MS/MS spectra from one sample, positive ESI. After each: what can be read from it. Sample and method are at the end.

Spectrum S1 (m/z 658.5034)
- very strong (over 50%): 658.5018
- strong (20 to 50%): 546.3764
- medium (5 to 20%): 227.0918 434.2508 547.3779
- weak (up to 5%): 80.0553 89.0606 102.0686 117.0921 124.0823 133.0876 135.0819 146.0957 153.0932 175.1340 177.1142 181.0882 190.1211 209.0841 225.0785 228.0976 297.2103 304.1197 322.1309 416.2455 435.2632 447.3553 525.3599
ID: Small ions: 117.0921 C6H13O2+, 89.0606 C4H9O2+. RT = 6.8 min

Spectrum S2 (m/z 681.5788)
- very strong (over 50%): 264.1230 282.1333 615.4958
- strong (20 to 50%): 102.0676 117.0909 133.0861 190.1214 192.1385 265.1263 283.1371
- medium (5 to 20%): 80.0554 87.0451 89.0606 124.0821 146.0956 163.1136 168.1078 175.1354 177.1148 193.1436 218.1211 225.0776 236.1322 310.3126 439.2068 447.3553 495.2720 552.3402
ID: Small ions: 89.0606 C4H9O2+, 87.0451 C4H7O2+. RT = 6.8 min

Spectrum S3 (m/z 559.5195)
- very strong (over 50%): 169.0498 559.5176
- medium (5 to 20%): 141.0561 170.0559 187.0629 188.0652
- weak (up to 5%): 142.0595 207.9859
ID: Best ion formula, uncertain: C36H67N2O2+. A better scan would help confirm this. RT = 6.8 min

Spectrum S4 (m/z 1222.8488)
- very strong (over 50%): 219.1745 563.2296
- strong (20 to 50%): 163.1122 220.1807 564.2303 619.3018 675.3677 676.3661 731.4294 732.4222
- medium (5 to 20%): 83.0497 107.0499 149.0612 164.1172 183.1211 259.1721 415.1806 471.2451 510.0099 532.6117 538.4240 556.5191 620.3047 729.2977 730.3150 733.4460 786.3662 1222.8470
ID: Small ions: 107.0499 C7H7O+, 83.0497 C5H7O+. RT = 6.8 min

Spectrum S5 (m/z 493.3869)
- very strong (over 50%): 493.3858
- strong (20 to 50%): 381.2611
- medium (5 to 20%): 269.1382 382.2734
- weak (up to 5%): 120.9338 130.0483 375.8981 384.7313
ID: Best ion formula, uncertain: C28H54NaO5+. A better scan would help confirm this. (p = 0.81). RT = 6.8 min.
Annotated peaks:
381.2611 = C20H38NaO5+
493.3858 = C28H54NaO5+ precursor
Possible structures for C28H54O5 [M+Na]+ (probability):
hexadecyl 2-(2-octan-4-yloxy-2-oxoethoxy)acetate, CCCCCCCCCCCCCCCCOC(=O)COCC(=O)OC(CCC)CCCC: 0.10
none of these: 0.90

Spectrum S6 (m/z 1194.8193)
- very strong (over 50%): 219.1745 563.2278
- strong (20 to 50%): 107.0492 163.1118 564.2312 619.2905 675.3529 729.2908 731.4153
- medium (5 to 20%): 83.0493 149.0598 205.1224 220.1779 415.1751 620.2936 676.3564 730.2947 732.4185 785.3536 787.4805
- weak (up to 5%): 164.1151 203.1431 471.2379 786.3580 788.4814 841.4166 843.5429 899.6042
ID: [M+NH4]+ of C73H108O12, probably Antioxidant 1010, CC(C)(C)c1cc(CCC(=O)OCC(COC(=O)CCc2cc(C(C)(C)C)c(O)c(C(C)(C)C)c2)(COC(=O)CCc2cc(C(C)(C)C)c(O)c(C(C)(C)C)c2)COC(=O)CCc2cc(C(C)(C)C)c(O)c(C(C)(C)C)c2)cc(C(C)(C)C)c1O. (p = 0.84). RT = 6.8 min.
Annotated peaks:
83.0493 = C5H7O+
107.0492 = C7H7O+ hydroxybenzyl
149.0598 = C9H9O2+
163.1118 = C11H15O+
203.1431 = C14H19O+
205.1224 = C13H17O2+
219.1745 = C15H23O+ from *Cc1cc(C(C)(C)C)c(O)c(C(C)(C)C)c1
415.1751 = C23H27O7+
675.3529 = C40H51O9+
729.2908 = C41H45O12+
731.4153 = C44H59O9+
785.3536 = C45H53O12+
787.4805 = C48H67O9+
Possible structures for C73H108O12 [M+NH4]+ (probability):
Antioxidant 1010, CC(C)(C)c1cc(CCC(=O)OCC(COC(=O)CCc2cc(C(C)(C)C)c(O)c(C(C)(C)C)c2)(COC(=O)CCc2cc(C(C)(C)C)c(O)c(C(C)(C)C)c2)COC(=O)CCc2cc(C(C)(C)C)c(O)c(C(C)(C)C)c2)cc(C(C)(C)C)c1O: 0.84
none of these: 0.16

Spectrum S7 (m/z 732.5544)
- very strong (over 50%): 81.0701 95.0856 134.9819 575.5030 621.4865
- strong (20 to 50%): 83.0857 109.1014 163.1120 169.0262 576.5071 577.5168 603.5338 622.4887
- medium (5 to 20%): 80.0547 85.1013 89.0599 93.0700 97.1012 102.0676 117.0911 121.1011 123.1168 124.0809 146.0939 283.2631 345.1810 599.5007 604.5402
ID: Best ion formula, uncertain: C40H79NO8P+. A better scan would help confirm this. (p = 0.74). RT = 6.8 min.
Annotated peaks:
81.0701 = C6H9+
83.0857 = C6H11+
85.1013 = C6H13+
93.0700 = C7H9+
95.0856 = C7H11+
97.1012 = C7H13+
109.1014 = C8H13+
117.0911 = C6H13O2+
121.1011 = C9H13+
123.1168 = C9H15+
163.1120 = C11H15O+
169.0262 = C4H10O5P+
283.2631 = C18H35O2+
345.1810 = C17H30O5P+
575.5030 = C37H67O4+
577.5168 = C37H69O4+
599.5007 = C39H67O4+
603.5338 = C39H71O4+
604.5402 = C35H75NO4P+
621.4865 = C34H70O7P+

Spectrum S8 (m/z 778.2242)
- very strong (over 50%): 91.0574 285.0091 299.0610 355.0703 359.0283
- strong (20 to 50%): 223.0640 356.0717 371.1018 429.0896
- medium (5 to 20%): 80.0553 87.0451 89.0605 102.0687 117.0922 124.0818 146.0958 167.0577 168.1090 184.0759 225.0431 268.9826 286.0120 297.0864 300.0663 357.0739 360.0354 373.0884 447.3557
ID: Likely siloxane background ion. (p = 0.95). RT = 6.9 min

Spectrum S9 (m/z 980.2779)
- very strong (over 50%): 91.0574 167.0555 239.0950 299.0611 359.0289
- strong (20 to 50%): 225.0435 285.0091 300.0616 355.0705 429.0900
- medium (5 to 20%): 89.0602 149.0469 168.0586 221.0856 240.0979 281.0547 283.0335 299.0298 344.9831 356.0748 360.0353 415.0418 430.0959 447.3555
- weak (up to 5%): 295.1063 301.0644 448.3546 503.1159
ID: Likely siloxane background ion. (p = 0.95). RT = 6.9 min

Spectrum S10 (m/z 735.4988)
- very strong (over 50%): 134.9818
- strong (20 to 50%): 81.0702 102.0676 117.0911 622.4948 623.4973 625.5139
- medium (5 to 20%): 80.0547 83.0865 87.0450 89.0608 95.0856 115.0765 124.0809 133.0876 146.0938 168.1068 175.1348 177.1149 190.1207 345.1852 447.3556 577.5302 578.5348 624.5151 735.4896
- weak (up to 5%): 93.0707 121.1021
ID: Best ion formula, uncertain: C40H73NaO8P+. This ion alone may not settle the call. (p = 0.66). RT = 6.9 min.
Annotated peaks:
81.0702 = C6H9+
83.0865 = C6H11+
87.0450 = C4H7O2+
93.0707 = C7H9+
95.0856 = C7H11+
115.0765 = C6H11O2+
117.0911 = C6H13O2+
121.1021 = C9H13+
134.9818 = CH5NaO4P+
577.5302 = C39H70NaO+
625.5139 = C39H70NaO4+
735.4896 = C40H73NaO8P+ precursor

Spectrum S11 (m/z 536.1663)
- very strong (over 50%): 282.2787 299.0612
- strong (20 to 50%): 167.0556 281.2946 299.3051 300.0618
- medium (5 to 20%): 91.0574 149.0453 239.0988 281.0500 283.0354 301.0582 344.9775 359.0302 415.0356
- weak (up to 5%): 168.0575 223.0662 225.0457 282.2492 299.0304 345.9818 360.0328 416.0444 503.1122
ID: Likely siloxane background ion. (p = 0.95). RT = 6.9 min

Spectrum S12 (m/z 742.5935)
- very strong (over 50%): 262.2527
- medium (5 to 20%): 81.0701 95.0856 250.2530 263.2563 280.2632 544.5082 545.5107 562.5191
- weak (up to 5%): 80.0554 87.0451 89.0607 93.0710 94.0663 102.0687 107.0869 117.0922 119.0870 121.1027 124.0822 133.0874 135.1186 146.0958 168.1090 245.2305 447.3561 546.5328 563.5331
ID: Small ions: 95.0856 C7H11+, 81.0701 C6H9+. RT = 6.9 min

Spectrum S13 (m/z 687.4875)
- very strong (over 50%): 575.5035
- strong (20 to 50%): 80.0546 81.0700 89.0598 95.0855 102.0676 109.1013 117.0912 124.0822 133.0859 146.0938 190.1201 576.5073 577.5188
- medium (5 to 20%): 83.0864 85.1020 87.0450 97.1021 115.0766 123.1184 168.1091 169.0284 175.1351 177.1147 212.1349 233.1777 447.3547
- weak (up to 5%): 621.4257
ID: Small ions: 109.1013 C8H13+, 97.1021 C7H13+, 95.0855 C7H11+, 89.0598 C4H9O2+, 87.0450 C4H7O2+, 85.1020 C6H13+, 83.0864 C6H11+, 81.0700 C6H9+. RT = 6.9 min

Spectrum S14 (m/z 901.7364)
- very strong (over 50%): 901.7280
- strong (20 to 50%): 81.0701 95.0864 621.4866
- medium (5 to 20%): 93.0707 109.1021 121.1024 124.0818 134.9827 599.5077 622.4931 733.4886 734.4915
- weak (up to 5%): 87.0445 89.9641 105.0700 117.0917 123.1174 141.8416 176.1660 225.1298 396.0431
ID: Small ions: 123.1174 C9H15+, 117.0917 C6H13O2+, 109.1021 C8H13+, 105.0700 C8H9+, 95.0864 C7H11+, 93.0707 C7H9+, 87.0445 C4H7O2+, 81.0701 C6H9+. RT = 6.9 min

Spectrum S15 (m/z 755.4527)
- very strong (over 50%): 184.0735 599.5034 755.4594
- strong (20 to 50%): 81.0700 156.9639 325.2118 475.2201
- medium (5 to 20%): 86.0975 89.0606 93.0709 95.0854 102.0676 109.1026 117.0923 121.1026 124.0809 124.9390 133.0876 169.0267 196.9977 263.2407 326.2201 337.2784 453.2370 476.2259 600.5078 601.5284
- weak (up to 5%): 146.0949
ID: Small ions: 95.0854 C7H11+, 93.0709 C7H9+, 89.0606 C4H9O2+, 86.0975 C5H12N+, 81.0700 C6H9+. RT = 6.9 min

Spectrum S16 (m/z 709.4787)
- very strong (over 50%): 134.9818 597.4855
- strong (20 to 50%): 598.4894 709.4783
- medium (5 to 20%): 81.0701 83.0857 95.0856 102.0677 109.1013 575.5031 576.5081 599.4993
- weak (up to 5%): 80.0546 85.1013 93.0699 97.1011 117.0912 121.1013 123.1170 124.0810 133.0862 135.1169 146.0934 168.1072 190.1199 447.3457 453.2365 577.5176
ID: Tentatively CCCCCC=CCC=CCCCCCCCCCC(=O)OC(COC(=O)CCCCCCCCCCCCC)COP(=O)(O)OC or a related isomer (C38H71O8P, [M+Na]+). (p = 0.52). RT = 6.9 min.
Annotated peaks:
81.0701 = C6H9+
83.0857 = C6H11+
85.1013 = C6H13+
95.0856 = C7H11+
109.1013 = C8H13+
123.1170 = C9H15+
134.9818 = CH5NaO4P+
599.4993 = C37H68NaO4+
709.4783 = C38H71NaO8P+ precursor
Possible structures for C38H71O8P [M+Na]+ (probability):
CCCCCC=CCC=CCCCCCCCC(=O)OC(COC(=O)CCCCCCCCCCCCCCC)COP(=O)(O)OC: 0.21
CCCC=CCC=CCCCCCCCC(=O)OC(COC(=O)CCCCCCCCCCCCCCCCC)COP(=O)(O)OC: 0.04
CCCCCC=CCC=CCCCCCCCCCC(=O)OC(COC(=O)CCCCCCCCCCCCC)COP(=O)(O)OC: 0.03
CCCCCCC=CCC=CCCCCCCCC(=O)OC(COC(=O)CCCCCCCCCCCCCC)COP(=O)(O)OC: 0.03
none of these: 0.69

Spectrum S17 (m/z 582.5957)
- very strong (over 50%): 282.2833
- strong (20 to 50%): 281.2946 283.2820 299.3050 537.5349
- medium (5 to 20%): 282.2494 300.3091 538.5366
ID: Best ion formula, uncertain: C36H76N3O2+. Some main peaks are unassigned, so the spectrum may be mixed. RT = 7.0 min

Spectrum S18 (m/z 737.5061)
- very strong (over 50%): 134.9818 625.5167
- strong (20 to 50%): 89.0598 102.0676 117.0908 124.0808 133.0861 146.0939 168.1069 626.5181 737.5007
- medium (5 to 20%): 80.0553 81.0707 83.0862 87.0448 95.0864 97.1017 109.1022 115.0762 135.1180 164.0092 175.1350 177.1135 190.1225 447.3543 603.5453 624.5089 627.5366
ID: Small ions: 135.1180 C10H15+, 115.0762 C6H11O2+, 109.1022 C8H13+, 97.1017 C7H13+, 95.0864 C7H11+, 89.0598 C4H9O2+, 87.0448 C4H7O2+, 83.0862 C6H11+, 81.0707 C6H9+. RT = 7.0 min

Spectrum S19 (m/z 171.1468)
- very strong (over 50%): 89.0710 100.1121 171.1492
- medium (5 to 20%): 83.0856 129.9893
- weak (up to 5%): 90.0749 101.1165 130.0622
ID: C9H19N2O+; most likely C9H18N2O as [M+H]+. No structure assigned. (p = 0.89). RT = 7.0 min.
Annotated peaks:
83.0856 = C6H11+ (loss of C3H8N2O)
89.0710 = C3H9N2O+ (loss of C6H10)
100.1121 = C6H14N+ (loss of C3H5NO)
171.1492 = C9H19N2O+ precursor

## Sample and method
Source: Zea mays
Acquired on: Q-Exactive
Preparation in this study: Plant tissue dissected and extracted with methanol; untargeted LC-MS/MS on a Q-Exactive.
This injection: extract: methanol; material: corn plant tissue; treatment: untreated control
Dataset: Corn-Bacillus Interaction V
Keywords: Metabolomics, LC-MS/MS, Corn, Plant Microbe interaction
